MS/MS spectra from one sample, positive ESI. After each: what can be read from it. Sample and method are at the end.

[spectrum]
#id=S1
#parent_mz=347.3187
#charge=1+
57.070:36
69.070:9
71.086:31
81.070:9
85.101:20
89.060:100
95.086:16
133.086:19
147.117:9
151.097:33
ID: Low-mass fragments fit 147.117 C11H15+, 95.086 C7H11+, 89.060 C4H9O2+, 85.101 C6H13+, 81.070 C6H9+, 71.086 C5H11+, 69.070 C5H9+, 57.070 C4H9+. Commonly read as 89.060 (polyethylene glycol unit), though other structures fit. No confident formula. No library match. RT = 5.7 min

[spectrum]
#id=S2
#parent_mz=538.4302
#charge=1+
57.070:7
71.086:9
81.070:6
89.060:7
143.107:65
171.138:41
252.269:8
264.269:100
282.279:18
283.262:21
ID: Tentative composition C28H60NO8+. This scan alone may not settle the call. (p = 0.75). RT = 5.8 min.
Peaks: m/z 57.070 C4H9+; m/z 71.086 C5H11+; m/z 81.070 C6H9+; m/z 143.107 C8H15O2+; m/z 171.138 C10H19O2+; m/z 252.269 C17H34N+; m/z 264.269 C18H34N+; m/z 282.279 C18H36NO+; m/z 283.262 C18H35O2+

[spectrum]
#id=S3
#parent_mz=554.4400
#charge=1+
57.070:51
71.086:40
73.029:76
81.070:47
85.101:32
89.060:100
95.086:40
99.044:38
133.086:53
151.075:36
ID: Likely formula C32H56O6 ([M+NH4]+, ion C32H60NO6+). This scan alone may not settle the call. (p = 0.82). RT = 5.7 min.
Peaks: m/z 57.070 C4H9+; m/z 71.086 C5H11+; m/z 73.029 C3H5O2+; m/z 81.070 C6H9+; m/z 85.101 C6H13+; m/z 95.086 C7H11+; m/z 99.044 C5H7O2+; m/z 151.075 C9H11O2+

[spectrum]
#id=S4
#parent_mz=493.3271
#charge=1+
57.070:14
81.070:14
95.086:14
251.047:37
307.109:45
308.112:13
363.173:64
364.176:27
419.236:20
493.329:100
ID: Tentative composition C30H46NaO4+. RT = 5.7 min

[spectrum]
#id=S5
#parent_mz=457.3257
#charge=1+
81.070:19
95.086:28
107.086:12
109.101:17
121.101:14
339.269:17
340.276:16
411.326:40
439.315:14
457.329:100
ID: Neutral losses: H2O to 439.315. Low-mass fragments fit 109.101 C8H13+, 107.086 C8H11+, 95.086 C7H11+, 81.070 C6H9+. Tentative formulas, best first: C29H46O2P+ (score 0.12, explains 100%). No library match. RT = 5.6 min

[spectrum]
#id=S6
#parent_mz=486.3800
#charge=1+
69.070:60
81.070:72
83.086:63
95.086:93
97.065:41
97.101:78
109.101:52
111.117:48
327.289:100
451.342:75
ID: Tentative composition C27H52NO6+. (p = 0.59). RT = 5.6 min.
Peaks: m/z 69.070 C5H9+; m/z 81.070 C6H9+; m/z 83.086 C6H11+; m/z 95.086 C7H11+; m/z 97.065 C6H9O+; m/z 97.101 C7H13+; m/z 109.101 C8H13+; m/z 111.117 C8H15+; m/z 327.289 C20H39O3+; m/z 451.342 C27H47O5+

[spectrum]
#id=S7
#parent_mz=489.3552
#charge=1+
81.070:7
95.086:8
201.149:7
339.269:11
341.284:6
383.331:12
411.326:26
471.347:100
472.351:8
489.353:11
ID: Tentative composition C30H49O5+. (p = 0.59). RT = 5.7 min.
Peaks: m/z 81.070 C6H9+; m/z 95.086 C7H11+; m/z 201.149 C11H21O3+; m/z 339.269 C24H35O+; m/z 341.284 C24H37O+; m/z 383.331 C27H43O+; m/z 411.326 C28H43O2+; m/z 471.347 C30H47O4+; m/z 489.353 precursor

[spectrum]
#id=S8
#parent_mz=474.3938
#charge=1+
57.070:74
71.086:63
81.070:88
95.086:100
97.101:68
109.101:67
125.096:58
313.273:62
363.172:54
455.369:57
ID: Likely formula C30H48O3 ([M+NH4]+, ion C30H52NO3+). (p = 0.80). RT = 5.8 min.
Peaks: m/z 57.070 C4H9+; m/z 71.086 C5H11+; m/z 81.070 C6H9+; m/z 95.086 C7H11+; m/z 97.101 C7H13+; m/z 109.101 C8H13+; m/z 313.273 C19H37O3+
Possible structures for C30H48O3 [M+NH4]+ (probability): Ursolic acid, CC1CCC2(C(=O)O)CCC3(C)C(=CCC4C5(C)CCC(O)C(C)(C)C5CCC43C)C2C1C 6%; Oleanolic acid, CC1(C)CCC2(C(=O)O)CCC3(C)C(=CCC4C5(C)CCC(O)C(C)(C)C5CCC43C)C2C1 4%; Maprounic acid, CC1(C)CCC2(C(=O)O)CC=C3C(C)(CCC4C3(C)CCC3C(C)(C)C(O)CCC43C)C2C1 3%; Katonic acid, CC1(C(=O)O)CCC2(C)CCC3(C)C(=CCC4C5(C)CCC(O)C(C)(C)C5CCC43C)C2C1 3%; Bryonolic acid, CC1(C(=O)O)CCC2(C)CCC3(C)C4=C(CCC3(C)C2C1)C1(C)CCC(O)C(C)(C)C1CC4 3%; other 81%

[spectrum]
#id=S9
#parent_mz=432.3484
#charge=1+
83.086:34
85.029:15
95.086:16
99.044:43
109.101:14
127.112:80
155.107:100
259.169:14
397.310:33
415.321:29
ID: Neutral losses: NH3 to 415.321, H2O + NH3 to 397.310. Tentative formulas, best first: C27H46NO3+ (score 0.88, explains 96%); C24H50NO3S+ (score 0.09, explains 76%). Under C27H46NO3+: main product ions: 415.321 C27H43O3+, 397.310 C27H41O2+, 259.169 C17H23O2+, 155.107 C9H15O2+, 127.112 C8H15O+, 109.101 C8H13+, 99.044 C5H7O2+, 95.086 C7H11+, 85.029 C4H5O2+, 83.086 C6H11+. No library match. RT = 5.6 min

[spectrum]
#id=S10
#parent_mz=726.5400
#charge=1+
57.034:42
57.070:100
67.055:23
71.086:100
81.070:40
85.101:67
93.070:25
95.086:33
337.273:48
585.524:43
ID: Tentative composition C41H77NO7P+. (p = 0.50). RT = 5.6 min.
Peaks: m/z 57.034 C3H5O+; m/z 57.070 C4H9+; m/z 67.055 C5H7+; m/z 71.086 C5H11+; m/z 81.070 C6H9+; m/z 85.101 C6H13+; m/z 93.070 C7H9+; m/z 95.086 C7H11+; m/z 337.273 C21H37O3+; m/z 585.524 C39H69O3+

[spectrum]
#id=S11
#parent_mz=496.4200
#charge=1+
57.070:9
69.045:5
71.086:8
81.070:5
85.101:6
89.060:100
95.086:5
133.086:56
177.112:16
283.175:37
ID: Likely formula C26H54O7 ([M+NH4]+, ion C26H58NO7+). (p = 0.88). RT = 5.7 min.
Peaks: m/z 57.070 C4H9+; m/z 71.086 C5H11+; m/z 81.070 C6H9+; m/z 85.101 C6H13+; m/z 95.086 C7H11+; m/z 283.175 C12H27O7+
Possible structures for C26H54O7 [M+NH4]+ (probability): 3,6,9,12,15,18-Hexaoxadotriacontan-1-ol, CCCCCCCCCCCCCCOCCOCCOCCOCCOCCOCCO 30%; CCCCCCCCCCCCC(C)OCCOCCOCCOCCOCCOCCO (in silico) 7%; other 63%

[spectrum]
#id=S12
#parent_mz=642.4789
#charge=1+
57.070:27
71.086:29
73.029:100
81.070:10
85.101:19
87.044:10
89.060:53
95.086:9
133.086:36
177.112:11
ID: Likely formula C32H64O11 ([M+NH4]+, ion C32H68NO11+). This scan alone may not settle the call. (p = 0.90). RT = 5.6 min.
Peaks: m/z 57.070 C4H9+; m/z 71.086 C5H11+; m/z 73.029 C3H5O2+; m/z 81.070 C6H9+; m/z 85.101 C6H13+; m/z 87.044 C4H7O2+; m/z 89.060 C4H9O2+; m/z 95.086 C7H11+; m/z 177.112 C8H17O4+
Possible structures for C32H64O11 [M+NH4]+ (probability): CCCCCCCCCCCCCOCCOCCOCCOCCOCCOCCOCCOCCOCCOC=O (in silico) 12%; CCCCCCCCCCCCCOCCOCCOCCOCCOCCOCCOCCOCCOCCC(=O)O 4%; other 84%

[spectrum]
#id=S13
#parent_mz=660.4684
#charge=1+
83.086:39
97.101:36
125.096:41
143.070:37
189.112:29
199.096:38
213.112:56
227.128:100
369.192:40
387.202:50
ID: Tentative composition C35H66NO10+. RT = 5.8 min.
Peaks: m/z 83.086 C6H11+; m/z 97.101 C7H13+; m/z 143.070 C7H11O3+; m/z 189.112 C9H17O4+; m/z 199.096 C10H15O4+; m/z 213.112 C11H17O4+; m/z 227.128 C12H19O4+; m/z 387.202 C19H31O8+

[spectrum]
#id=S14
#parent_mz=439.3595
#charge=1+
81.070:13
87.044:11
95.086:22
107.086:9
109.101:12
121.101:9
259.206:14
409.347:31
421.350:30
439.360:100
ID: Tentative composition C30H47O2+. This scan alone may not settle the call. (p = 0.78). RT = 5.7 min.
Peaks: m/z 81.070 C6H9+; m/z 87.044 C4H7O2+; m/z 95.086 C7H11+; m/z 107.086 C8H11+; m/z 109.101 C8H13+; m/z 259.206 C18H27O+; m/z 409.347 C29H45O+; m/z 421.350 C30H45O+; m/z 439.360 precursor

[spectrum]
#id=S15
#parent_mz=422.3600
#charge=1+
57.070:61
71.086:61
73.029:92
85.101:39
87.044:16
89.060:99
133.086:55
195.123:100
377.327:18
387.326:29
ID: Low-mass fragments fit 89.060 C4H9O2+, 87.044 C4H7O2+, 85.101 C6H13+, 73.029 C3H5O2+, 71.086 C5H11+, 57.070 C4H9+. Commonly read as 89.060 (polyethylene glycol unit), though other structures fit. No confident formula. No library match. RT = 5.7 min

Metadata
Organism or sample type: Homo sapiens
Acquired on: Q Exactive
Study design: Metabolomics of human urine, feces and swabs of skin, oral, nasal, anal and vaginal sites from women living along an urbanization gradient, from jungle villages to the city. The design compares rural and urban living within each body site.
This injection: clinical group: healthy; material: vagina; extract: ethanol-water (9:1); method: C18 positive ESI, Q Exactive
Data set: Amerindians UrbanizationGradient
Tags: feces, urine, skin, urban
Repository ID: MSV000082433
